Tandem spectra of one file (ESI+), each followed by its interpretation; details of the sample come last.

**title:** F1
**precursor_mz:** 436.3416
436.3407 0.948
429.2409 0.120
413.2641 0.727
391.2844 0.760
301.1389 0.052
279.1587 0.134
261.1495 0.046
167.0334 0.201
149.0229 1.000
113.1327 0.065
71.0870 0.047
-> Likely formula C26H42O4 ([M+NH4]+, ion C26H46NO4+). This scan alone may not settle the call. (p = 0.88). Eluted at 246 s.
Assigned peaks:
  436.3407 C26H46NO4+ (precursor)
  391.2844 C24H39O4+ (C2H7N lost)
  279.1587 C16H23O4+
  167.0334 C8H7O4+
  149.0229 C8H5O3+
  113.1327 C8H17+

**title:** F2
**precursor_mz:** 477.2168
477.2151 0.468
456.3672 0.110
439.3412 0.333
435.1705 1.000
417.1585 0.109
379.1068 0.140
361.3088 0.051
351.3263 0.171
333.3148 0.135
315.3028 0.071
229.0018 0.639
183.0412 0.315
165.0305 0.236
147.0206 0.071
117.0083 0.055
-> Best ion formula, uncertain: C22H39O7P2+. (p = 0.70). Eluted at 238 s.
Assigned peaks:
  477.2151 C22H39O7P2+ (precursor)
  435.1705 C19H33O7P2+ (C3H6 lost)
  417.1585 C19H31O6P2+ (C3H8O lost)
  379.1068 C15H25O7P2+ (C7H14 lost)
  229.0018 C5H11O6P2+
  165.0305 C5H10O4P+
  147.0206 C5H8O3P+

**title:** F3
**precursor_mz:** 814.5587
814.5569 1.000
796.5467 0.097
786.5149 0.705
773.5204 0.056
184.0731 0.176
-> Best ion formula, uncertain: C44H81NO10P+. Eluted at 255 s.

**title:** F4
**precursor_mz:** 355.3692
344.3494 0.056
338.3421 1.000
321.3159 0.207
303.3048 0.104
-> Best ion formula, uncertain: C22H47N2O+. (p = 0.81). Eluted at 271 s.
Assigned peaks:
  338.3421 C22H44NO+ (NH3 lost)

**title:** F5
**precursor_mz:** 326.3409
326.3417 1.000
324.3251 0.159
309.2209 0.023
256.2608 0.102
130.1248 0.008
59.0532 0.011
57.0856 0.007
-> Best ion formula, uncertain: C21H44NO+. May be an in-source fragment. Eluted at 245 s.

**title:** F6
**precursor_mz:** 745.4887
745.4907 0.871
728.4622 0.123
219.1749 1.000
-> Tentatively CC(C)(C)c1cc(Cn2c(=O)n(Cc3cc(C(C)(C)C)c(O)c(C(C)(C)C)c3)c(=O)n(Cc3cc(C(C)(C)C)c(O)c(C(C)(C)C)c3)c2=O)ccc1O (C44H61N3O6, [M+NH4]+). (p = 0.67). Eluted at 254 s.
Assigned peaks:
  745.4907 C44H65N4O6+ (precursor)
  728.4622 C44H62N3O6+ (NH3 lost)
  219.1749 C15H23O+
Structure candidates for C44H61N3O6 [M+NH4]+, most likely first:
  CC(C)(C)c1cc(Cn2c(=O)n(Cc3cc(C(C)(C)C)c(O)c(C(C)(C)C)c3)c(=O)n(Cc3cc(C(C)(C)C)c(O)c(C(C)(C)C)c3)c2=O)ccc1O, p=0.67
  something else, p=0.33

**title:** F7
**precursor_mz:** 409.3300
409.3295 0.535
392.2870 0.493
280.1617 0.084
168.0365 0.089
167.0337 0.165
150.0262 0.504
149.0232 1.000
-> Best ion formula, uncertain: C23H46NaO4+. This ion alone may not settle the call. Eluted at 243 s.

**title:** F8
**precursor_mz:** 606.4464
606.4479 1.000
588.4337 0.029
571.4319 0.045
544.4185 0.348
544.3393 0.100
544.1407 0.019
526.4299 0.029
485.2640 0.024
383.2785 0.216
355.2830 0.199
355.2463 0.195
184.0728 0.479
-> Best ion formula, uncertain: C32H65NO7P+. Eluted at 249 s.

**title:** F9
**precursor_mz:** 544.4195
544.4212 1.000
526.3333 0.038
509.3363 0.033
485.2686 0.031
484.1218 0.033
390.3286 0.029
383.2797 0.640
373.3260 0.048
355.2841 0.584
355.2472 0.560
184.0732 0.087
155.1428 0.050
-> Best ion formula, uncertain: C30H58NO7+. Eluted at 248 s.
Assigned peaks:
  544.4212 C30H58NO7+ (precursor)
  383.2797 C22H39O5+
  355.2841 C21H39O4+
  355.2472 C20H35O5+
  184.0732 C9H12O4+•
  155.1428 C10H19O+

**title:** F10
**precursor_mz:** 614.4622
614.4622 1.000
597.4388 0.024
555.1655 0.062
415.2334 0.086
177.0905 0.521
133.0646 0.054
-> Candidate ion formulas, none certain: C34H64NO8+ (70% of fragment height). Assuming C34H64NO8+: peaks explained: 597.4388 C34H61O8+, 415.2334 C21H35O8+, 177.0905 C11H13O2+, 133.0646 C9H9O+. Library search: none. Eluted at 237 s.

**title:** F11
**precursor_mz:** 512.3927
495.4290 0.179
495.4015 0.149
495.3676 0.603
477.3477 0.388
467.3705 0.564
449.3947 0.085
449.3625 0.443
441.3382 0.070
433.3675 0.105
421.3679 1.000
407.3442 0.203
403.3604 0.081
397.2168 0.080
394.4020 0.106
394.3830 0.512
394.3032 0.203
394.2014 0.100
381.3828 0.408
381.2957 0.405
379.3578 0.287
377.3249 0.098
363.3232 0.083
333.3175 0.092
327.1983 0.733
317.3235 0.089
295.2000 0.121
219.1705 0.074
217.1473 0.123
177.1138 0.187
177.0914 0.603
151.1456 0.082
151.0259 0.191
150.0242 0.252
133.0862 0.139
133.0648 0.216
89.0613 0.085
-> Likely formula C29H50O6 ([M+NH4]+, ion C29H54NO6+). This scan alone may not settle the call. (p = 0.77). Eluted at 234 s.
Assigned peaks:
  495.3676 C29H51O6+ (NH3 lost)
  467.3705 C28H51O5+ (CH3NO lost)
  449.3625 C28H49O4+ (CH5NO2 lost)
  441.3382 C29H45O3+ (H9NO3 lost)
  433.3675 C28H49O3+ (CH5NO3 lost)
  421.3679 C27H49O3+ (C2H5NO3 lost)
  394.4020 C26H52NO+
  379.3578 C25H47O2+
  377.3249 C21H45O5+
  333.3175 C23H41O+
  217.1473 C14H19NO+•
  177.0914 C11H13O2+
  151.0259 C7H5NO3+•
  133.0648 C9H9O+

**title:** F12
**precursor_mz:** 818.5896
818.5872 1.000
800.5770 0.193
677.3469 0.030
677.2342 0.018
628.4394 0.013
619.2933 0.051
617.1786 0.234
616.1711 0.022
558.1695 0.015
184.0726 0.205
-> Best ion formula, uncertain: C44H85NO10P+. This scan alone may not settle the call. (p = 0.81). Eluted at 260 s.
Assigned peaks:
  818.5872 C44H85NO10P+ (precursor)
  800.5770 C44H83NO9P+ (H2O lost)
  184.0726 C5H15NO4P+

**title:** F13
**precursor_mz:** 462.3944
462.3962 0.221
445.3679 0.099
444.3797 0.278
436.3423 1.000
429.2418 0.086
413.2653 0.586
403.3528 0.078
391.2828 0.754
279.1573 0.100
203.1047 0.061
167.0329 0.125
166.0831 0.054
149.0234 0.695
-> Best ion formula, uncertain: C29H52NO3+. This scan alone may not settle the call. Some main peaks are unassigned, so the spectrum may be mixed. Eluted at 246 s.

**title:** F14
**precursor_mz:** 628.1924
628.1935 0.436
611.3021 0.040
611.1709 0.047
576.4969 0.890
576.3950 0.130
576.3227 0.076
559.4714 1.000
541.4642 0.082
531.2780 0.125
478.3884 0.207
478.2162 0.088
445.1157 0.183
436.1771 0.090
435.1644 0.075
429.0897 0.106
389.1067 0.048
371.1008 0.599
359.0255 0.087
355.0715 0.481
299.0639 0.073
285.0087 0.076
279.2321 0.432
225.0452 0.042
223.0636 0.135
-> Reads as siloxane background ion. This scan alone may not settle the call. (p = 0.93). Eluted at 239 s.

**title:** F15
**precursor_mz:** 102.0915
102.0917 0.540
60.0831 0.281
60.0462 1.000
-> Best ion formula, uncertain: C5H12NO+. Eluted at 236 s.

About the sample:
Organism or sample type: Mus musculus
Run details: time: 10 months; material: plasma; treatment: maternal Mediterranean diet plus BPA
Study: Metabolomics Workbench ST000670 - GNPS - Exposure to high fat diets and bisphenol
